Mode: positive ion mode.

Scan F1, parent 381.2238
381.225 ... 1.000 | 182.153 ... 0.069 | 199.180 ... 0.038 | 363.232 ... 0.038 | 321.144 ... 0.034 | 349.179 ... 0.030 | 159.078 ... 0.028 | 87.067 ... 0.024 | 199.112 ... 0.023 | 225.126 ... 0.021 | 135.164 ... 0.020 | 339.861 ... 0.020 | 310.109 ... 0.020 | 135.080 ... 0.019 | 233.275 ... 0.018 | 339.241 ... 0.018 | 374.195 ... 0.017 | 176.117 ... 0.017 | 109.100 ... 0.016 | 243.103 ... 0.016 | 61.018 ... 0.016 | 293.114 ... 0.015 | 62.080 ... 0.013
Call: Tentative composition C19H34NaO6+. A better scan would help confirm this. It comes off at 9.9 min.

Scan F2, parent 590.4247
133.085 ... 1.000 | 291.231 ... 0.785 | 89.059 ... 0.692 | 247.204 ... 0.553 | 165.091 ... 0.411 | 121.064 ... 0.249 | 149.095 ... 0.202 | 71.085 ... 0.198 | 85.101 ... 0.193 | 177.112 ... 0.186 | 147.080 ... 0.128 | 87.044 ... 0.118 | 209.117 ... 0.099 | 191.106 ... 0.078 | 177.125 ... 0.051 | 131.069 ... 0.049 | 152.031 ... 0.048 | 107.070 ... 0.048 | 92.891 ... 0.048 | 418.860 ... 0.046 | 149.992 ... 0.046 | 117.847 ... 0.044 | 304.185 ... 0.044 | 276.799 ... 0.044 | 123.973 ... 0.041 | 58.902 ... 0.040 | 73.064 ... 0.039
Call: [M+NH4]+ of C31H56O9; a weak lead is CCCCCCCCCc1ccc(OCCOCCOCCOCCOCCOCCOCCOCCO)cc1 or something close to it. (p = 0.52). It comes off at 10.0 min.
Annotated peaks: m/z 71.085 C5H11+; m/z 85.101 C6H13+; m/z 87.044 C4H7O2+; m/z 107.070 C4H11O3+; m/z 121.064 C8H9O+; m/z 131.069 C6H11O3+; m/z 147.080 C10H11O+; m/z 149.095 C10H13O+; m/z 165.091 C10H13O2+; m/z 191.106 C12H15O2+; m/z 209.117 C12H17O3+; m/z 247.204 C17H27O+; m/z 291.231 C19H31O2+
Structure candidates for C31H56O9 [M+NH4]+, most likely first: CCCCCCCCCc1ccc(OCCOCCOCCOCCOCCOCCOCCOCCO)cc1 (30%); CCCCCCC(C)(C)c1ccc(OCCOCCOCCOCCOCCOCCOCCOCCO)cc1 (20%); something else (50%)

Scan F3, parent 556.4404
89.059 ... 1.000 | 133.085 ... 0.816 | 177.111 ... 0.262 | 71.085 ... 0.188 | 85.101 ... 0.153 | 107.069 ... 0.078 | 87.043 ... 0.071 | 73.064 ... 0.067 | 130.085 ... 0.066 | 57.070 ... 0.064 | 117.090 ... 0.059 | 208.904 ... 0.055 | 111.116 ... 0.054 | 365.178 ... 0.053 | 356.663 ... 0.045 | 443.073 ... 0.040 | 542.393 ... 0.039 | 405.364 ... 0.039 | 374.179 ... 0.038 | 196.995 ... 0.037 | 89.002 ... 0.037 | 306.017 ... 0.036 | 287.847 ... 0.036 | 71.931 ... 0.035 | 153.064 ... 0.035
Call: [M+NH4]+ of C28H58O9; probably Octaethylene glycol monododecyl ether, CCCCCCCCCCCCOCCOCCOCCOCCOCCOCCOCCOCCO or a near isomer. Likely class: Organooxygen compounds. (p = 0.72). It comes off at 10.2 min.
Annotated peaks: m/z 57.070 C4H9+; m/z 71.085 C5H11+; m/z 73.064 C4H9O+; m/z 85.101 C6H13+; m/z 87.043 C4H7O2+; m/z 89.059 C4H9O2+; m/z 107.069 C4H11O3+; m/z 111.116 C8H15+; m/z 117.090 C6H13O2+; m/z 133.085 C6H13O3+; m/z 177.111 C8H17O4+
Structure candidates for C28H58O9 [M+NH4]+, most likely first: Octaethylene glycol monododecyl ether, CCCCCCCCCCCCOCCOCCOCCOCCOCCOCCOCCOCCO (72%); something else (28%)

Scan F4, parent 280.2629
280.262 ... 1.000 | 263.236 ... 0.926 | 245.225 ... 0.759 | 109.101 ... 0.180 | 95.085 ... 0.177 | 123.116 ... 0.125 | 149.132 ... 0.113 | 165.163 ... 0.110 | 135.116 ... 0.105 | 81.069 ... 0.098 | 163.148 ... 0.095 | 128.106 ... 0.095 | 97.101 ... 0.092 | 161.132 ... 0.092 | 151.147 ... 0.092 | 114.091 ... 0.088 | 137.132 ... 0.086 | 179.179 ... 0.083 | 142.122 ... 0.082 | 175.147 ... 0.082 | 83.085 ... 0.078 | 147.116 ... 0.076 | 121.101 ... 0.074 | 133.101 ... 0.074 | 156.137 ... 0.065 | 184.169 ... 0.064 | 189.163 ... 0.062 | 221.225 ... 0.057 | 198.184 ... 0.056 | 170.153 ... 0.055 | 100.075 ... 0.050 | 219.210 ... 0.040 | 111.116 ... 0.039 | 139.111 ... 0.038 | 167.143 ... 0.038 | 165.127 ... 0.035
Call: Tentatively the lipid FA 18:2 amide (C18H33NO, [M+H]+). (p = 0.65). It comes off at 10.3 min.
Annotated peaks: m/z 81.069 C6H9+; m/z 83.085 C6H11+; m/z 95.085 C7H11+; m/z 97.101 C7H13+; m/z 100.075 C5H10NO+; m/z 109.101 C8H13+; m/z 111.116 C8H15+; m/z 114.091 C6H12NO+; m/z 121.101 C9H13+; m/z 123.116 C9H15+; m/z 128.106 C7H14NO+; m/z 133.101 C10H13+; m/z 135.116 C10H15+; m/z 137.132 C10H17+; m/z 139.111 C9H15O+; m/z 142.122 C8H16NO+; m/z 147.116 C11H15+; m/z 149.132 C11H17+; m/z 151.147 C11H19+; m/z 156.137 C9H18NO+; m/z 163.148 C12H19+; m/z 165.163 C12H21+; m/z 167.143 C11H19O+; m/z 170.153 C10H20NO+; m/z 179.179 C13H23+; m/z 184.169 C11H22NO+; m/z 198.184 C12H24NO+; m/z 219.210 C16H27+; m/z 221.225 C16H29+; m/z 245.225 C18H29+; m/z 263.236 C18H31O+; m/z 280.262 C18H34NO+ precursor

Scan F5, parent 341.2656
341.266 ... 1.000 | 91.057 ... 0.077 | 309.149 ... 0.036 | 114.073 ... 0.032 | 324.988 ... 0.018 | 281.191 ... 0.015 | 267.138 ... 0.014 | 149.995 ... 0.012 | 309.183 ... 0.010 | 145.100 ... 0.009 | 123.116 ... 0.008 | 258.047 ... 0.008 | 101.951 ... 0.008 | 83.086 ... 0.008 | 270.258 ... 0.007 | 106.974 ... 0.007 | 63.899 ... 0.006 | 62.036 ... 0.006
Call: Tentative composition C18H38NaO4+. This ion alone may not settle the call. It comes off at 10.3 min.

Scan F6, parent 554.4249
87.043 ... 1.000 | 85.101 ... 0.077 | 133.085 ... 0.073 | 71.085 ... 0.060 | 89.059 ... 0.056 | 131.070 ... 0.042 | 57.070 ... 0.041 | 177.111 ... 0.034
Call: [M+NH4]+ of C28H56O9; a weak lead is CCCCCCCCCCCCOCCOCCOCCOCCOCCOCCOCCOC(C)=O or something close to it. Likely class: Carboxylic acids and derivatives. (p = 0.52). It comes off at 10.4 min.
Annotated peaks: m/z 57.070 C4H9+; m/z 71.085 C5H11+; m/z 85.101 C6H13+; m/z 87.043 C4H7O2+; m/z 89.059 C4H9O2+; m/z 131.070 C6H11O3+; m/z 133.085 C6H13O3+
Structure candidates for C28H56O9 [M+NH4]+, most likely first: CCCCCCCCCCCCOCCOCCOCCOCCOCCOCCOCCOC(C)=O (52%); something else (48%)

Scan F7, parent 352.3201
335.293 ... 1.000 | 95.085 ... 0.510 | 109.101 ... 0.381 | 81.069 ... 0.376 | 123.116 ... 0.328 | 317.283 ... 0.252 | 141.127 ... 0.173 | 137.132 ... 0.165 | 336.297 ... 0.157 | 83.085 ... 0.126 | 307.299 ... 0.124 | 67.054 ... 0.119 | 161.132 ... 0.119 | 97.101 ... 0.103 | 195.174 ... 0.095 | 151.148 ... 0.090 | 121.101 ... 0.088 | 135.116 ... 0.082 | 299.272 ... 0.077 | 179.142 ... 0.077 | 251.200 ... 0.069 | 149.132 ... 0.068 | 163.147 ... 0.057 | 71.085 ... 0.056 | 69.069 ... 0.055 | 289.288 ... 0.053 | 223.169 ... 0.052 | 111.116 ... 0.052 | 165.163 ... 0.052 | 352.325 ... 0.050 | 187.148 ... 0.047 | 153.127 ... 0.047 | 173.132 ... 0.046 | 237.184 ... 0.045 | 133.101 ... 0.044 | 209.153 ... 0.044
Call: Tentatively the lipid FA 22:3 (C22H38O2, [M+NH4]+). (p = 0.54). It comes off at 10.5 min.
Annotated peaks: m/z 67.054 C5H7+; m/z 69.069 C5H9+; m/z 71.085 C5H11+; m/z 81.069 C6H9+; m/z 83.085 C6H11+; m/z 95.085 C7H11+; m/z 97.101 C7H13+; m/z 109.101 C8H13+; m/z 111.116 C8H15+; m/z 121.101 C9H13+; m/z 123.116 C9H15+; m/z 133.101 C10H13+; m/z 135.116 C10H15+; m/z 137.132 C10H17+; m/z 141.127 C9H17O+; m/z 149.132 C11H17+; m/z 151.148 C11H19+; m/z 153.127 C10H17O+; m/z 161.132 C12H17+; m/z 163.147 C12H19+; m/z 165.163 C12H21+; m/z 173.132 C13H17+; m/z 179.142 C12H19O+; m/z 187.148 C14H19+; m/z 195.174 C13H23O+; m/z 209.153 C13H21O2+; m/z 223.169 C14H23O2+; m/z 237.184 C15H25O2+; m/z 251.200 C16H27O2+; m/z 289.288 C21H37+; m/z 299.272 C22H35+; m/z 307.299 C21H39O+; m/z 317.283 C22H37O+; m/z 335.293 C22H39O2+

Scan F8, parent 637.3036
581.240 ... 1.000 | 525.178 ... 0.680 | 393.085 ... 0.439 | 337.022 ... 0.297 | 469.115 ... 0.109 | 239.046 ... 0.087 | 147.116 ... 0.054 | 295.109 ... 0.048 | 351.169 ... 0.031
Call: Tentatively CC(C)(C)c1ccc(OP2(=O)OCC3(CO2)COP(=O)(Oc2ccc(C(C)(C)C)cc2C(C)(C)C)OC3)c(C(C)(C)C)c1 (C33H50O8P2, [M+H]+). A better scan would help confirm this. (p = 0.60). It comes off at 10.6 min.
Annotated peaks: m/z 147.116 C11H15+; m/z 239.046 C11H12O4P+; m/z 295.109 C22H15O+; m/z 337.022 C11H15O8P2+; m/z 393.085 C15H23O8P2+; m/z 469.115 C21H27O8P2+; m/z 525.178 C25H35O8P2+; m/z 581.240 C29H43O8P2+
Structure candidates for C33H50O8P2 [M+H]+, most likely first: CC(C)(C)c1ccc(OP2(=O)OCC3(CO2)COP(=O)(Oc2ccc(C(C)(C)C)cc2C(C)(C)C)OC3)c(C(C)(C)C)c1 (60%); something else (40%)

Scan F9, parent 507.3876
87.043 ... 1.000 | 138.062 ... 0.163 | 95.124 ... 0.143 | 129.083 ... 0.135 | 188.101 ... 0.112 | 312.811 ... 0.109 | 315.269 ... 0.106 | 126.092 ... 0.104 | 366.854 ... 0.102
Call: [M+H]+ of C27H54O8; a weak lead is CCCCCCCCCCCCCOCCOCCOCCOCCOCCOCCOC(C)=O or something close to it. A better scan would help confirm this. (p = 0.56). It comes off at 10.7 min.
Annotated peaks: m/z 87.043 C4H7O2+
Structure candidates for C27H54O8 [M+H]+, most likely first: CCCCCCCCCCCCCOCCOCCOCCOCCOCCOCCOC(C)=O (56%); something else (44%)

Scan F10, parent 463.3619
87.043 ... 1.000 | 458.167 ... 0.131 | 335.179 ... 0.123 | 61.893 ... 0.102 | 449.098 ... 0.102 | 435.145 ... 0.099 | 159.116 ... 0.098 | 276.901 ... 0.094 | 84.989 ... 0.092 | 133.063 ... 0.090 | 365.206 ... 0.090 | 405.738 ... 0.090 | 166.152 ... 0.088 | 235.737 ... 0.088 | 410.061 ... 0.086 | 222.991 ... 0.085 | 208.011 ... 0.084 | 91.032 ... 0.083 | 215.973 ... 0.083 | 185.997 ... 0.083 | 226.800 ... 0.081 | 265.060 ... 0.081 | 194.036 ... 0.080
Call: Tentative composition C25H51O7+. A better scan would help confirm this. (p = 0.79). It comes off at 10.7 min.
Annotated peaks: m/z 87.043 C4H7O2+; m/z 159.116 C12H15+

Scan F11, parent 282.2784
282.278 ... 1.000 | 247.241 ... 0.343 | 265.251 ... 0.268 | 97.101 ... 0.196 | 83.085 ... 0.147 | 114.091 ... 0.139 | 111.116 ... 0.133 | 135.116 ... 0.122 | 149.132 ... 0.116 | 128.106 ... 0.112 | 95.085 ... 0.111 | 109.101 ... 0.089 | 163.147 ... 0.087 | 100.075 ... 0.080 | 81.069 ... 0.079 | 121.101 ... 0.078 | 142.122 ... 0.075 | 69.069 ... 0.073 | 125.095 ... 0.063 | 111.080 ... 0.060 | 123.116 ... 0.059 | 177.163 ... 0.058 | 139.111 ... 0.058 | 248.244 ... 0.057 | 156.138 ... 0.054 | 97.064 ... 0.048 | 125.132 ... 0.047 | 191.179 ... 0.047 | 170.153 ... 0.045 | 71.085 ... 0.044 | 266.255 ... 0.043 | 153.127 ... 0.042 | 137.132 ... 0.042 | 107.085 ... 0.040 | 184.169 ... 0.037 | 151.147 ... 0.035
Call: Tentatively the lipid FA 18:1 amide (C18H35NO, [M+H]+). (p = 0.51). It comes off at 10.7 min.
Annotated peaks: m/z 69.069 C5H9+; m/z 71.085 C5H11+; m/z 81.069 C6H9+; m/z 83.085 C6H11+; m/z 95.085 C7H11+; m/z 97.064 C6H9O+; m/z 97.101 C7H13+; m/z 100.075 C5H10NO+; m/z 107.085 C8H11+; m/z 109.101 C8H13+; m/z 111.080 C7H11O+; m/z 111.116 C8H15+; m/z 114.091 C6H12NO+; m/z 121.101 C9H13+; m/z 123.116 C9H15+; m/z 125.095 C8H13O+; m/z 125.132 C9H17+; m/z 128.106 C7H14NO+; m/z 135.116 C10H15+; m/z 137.132 C10H17+; m/z 139.111 C9H15O+; m/z 142.122 C8H16NO+; m/z 149.132 C11H17+; m/z 151.147 C11H19+; m/z 153.127 C10H17O+; m/z 156.138 C9H18NO+; m/z 170.153 C10H20NO+; m/z 184.169 C11H22NO+; m/z 247.241 C18H31+; m/z 265.251 C18H33O+; m/z 282.278 C18H36NO+ precursor

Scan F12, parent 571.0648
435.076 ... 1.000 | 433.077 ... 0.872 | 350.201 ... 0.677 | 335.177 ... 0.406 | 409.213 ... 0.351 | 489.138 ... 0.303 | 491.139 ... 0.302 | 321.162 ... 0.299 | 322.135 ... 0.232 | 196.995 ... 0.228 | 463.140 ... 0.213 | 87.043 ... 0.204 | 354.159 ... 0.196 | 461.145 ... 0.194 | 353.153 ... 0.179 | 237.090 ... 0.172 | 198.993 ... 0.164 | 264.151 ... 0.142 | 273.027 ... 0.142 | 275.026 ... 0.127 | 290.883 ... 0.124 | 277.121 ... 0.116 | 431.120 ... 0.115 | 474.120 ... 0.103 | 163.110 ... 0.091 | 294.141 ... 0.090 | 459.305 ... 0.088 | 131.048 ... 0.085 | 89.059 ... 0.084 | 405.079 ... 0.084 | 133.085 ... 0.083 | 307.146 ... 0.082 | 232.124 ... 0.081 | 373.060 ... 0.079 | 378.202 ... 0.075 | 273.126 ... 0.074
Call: Fragments with one fitting formula: 133.085 C6H13O3+, 89.059 C4H9O2+, 87.043 C4H7O2+. It comes off at 10.8 min.

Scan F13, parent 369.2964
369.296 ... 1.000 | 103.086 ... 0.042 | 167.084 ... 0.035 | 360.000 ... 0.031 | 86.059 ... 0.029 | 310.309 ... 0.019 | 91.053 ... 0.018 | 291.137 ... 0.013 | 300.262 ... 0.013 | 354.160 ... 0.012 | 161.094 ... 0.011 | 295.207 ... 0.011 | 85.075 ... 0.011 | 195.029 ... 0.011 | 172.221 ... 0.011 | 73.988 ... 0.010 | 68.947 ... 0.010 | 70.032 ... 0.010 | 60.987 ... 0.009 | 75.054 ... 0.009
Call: Tentative composition C20H42NaO4+. This ion alone may not settle the call. It comes off at 10.9 min.

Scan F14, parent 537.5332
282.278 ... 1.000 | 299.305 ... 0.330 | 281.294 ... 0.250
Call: [M+H]+ of C34H68N2O2; probably N-[2-(hexadecanoylamino)ethyl]hexadecanamide, CCCCCCCCCCCCCCCC(=O)NCCNC(=O)CCCCCCCCCCCCCCC or a near isomer. (p = 0.73). It comes off at 11.0 min.
Annotated peaks: m/z 281.294 C18H37N2+; m/z 282.278 C18H36NO+; m/z 299.305 C18H39N2O+
Structure candidates for C34H68N2O2 [M+H]+, most likely first: N-[2-(hexadecanoylamino)ethyl]hexadecanamide, CCCCCCCCCCCCCCCC(=O)NCCNC(=O)CCCCCCCCCCCCCCC (73%); 2-hexyl-N-[2-(2-hexyldecanoylamino)ethyl]decanamide, CCCCCCCCC(CCCCCC)C(=O)NCCNC(=O)C(CCCCCC)CCCCCCCC (4%); something else (23%)

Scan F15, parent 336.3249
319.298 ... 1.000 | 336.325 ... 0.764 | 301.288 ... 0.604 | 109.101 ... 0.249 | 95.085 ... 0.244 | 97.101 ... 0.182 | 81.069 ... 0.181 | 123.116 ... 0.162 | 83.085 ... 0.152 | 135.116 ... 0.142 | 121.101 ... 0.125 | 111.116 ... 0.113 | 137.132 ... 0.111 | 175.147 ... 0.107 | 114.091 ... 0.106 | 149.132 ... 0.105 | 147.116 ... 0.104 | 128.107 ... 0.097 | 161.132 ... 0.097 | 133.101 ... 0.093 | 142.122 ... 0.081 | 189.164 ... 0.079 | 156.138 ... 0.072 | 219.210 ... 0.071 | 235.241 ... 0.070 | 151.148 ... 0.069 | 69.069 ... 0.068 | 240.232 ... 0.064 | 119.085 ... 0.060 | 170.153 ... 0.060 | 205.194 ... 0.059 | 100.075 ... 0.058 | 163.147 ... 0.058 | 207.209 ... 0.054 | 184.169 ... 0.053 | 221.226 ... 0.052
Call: Ion formula C22H42NO+; adduct and structure open. (p = 0.99). It comes off at 11.0 min.
Annotated peaks: m/z 69.069 C5H9+; m/z 81.069 C6H9+; m/z 83.085 C6H11+; m/z 95.085 C7H11+; m/z 97.101 C7H13+; m/z 100.075 C5H10NO+; m/z 109.101 C8H13+; m/z 111.116 C8H15+; m/z 114.091 C6H12NO+; m/z 119.085 C9H11+; m/z 121.101 C9H13+; m/z 123.116 C9H15+; m/z 128.107 C7H14NO+; m/z 133.101 C10H13+; m/z 135.116 C10H15+; m/z 137.132 C10H17+; m/z 142.122 C8H16NO+; m/z 147.116 C11H15+; m/z 149.132 C11H17+; m/z 151.148 C11H19+; m/z 156.138 C9H18NO+; m/z 161.132 C12H17+; m/z 163.147 C12H19+; m/z 170.153 C10H20NO+; m/z 175.147 C13H19+; m/z 184.169 C11H22NO+; m/z 205.194 C15H25+; m/z 207.209 C15H27+; m/z 219.210 C16H27+; m/z 221.226 C16H29+; m/z 235.241 C17H31+; m/z 240.232 C15H30NO+; m/z 301.288 C22H37+; m/z 319.298 C22H39O+; m/z 336.325 C22H42NO+ precursor

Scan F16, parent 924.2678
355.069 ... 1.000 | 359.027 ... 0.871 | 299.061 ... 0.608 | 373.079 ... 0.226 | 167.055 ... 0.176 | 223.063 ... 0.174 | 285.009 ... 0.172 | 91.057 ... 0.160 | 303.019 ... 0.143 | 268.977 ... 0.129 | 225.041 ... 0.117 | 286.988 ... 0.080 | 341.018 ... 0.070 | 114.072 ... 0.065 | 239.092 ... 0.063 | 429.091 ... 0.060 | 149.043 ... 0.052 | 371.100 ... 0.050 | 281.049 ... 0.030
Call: Reads as siloxane background ion. (p = 0.95). It comes off at 11.0 min.

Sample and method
Source given for the study: environmental samples
Acquired on: Q Exactive
Setting: Station M, Pacific, deep water (>500 m)
Material: deep seawater dissolved organic matter
Data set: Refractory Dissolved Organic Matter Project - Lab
